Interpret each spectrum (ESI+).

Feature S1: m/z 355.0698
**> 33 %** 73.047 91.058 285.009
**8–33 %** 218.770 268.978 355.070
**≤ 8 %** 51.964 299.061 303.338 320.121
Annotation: Likely siloxane background ion. (p = 0.95). Eluted at 14.9 min.

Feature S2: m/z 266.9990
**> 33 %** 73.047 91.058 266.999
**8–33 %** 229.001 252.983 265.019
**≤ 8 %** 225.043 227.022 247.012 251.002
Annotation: Likely metal adduct ion. (p = 0.59). Eluted at 15.0 min.

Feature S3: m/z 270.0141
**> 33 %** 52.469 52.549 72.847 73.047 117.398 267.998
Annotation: Likely siloxane background ion. (p = 0.95). Eluted at 15.1 min.

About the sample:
Source given for the study: environmental samples
Instrument: Q Exactive HF
Preparation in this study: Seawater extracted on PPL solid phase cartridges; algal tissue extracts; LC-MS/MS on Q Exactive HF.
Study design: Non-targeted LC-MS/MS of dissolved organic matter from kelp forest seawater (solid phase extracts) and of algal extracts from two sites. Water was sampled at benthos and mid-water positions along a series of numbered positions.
Material: algal tissue extract
Setting: kelp forest site 1
Data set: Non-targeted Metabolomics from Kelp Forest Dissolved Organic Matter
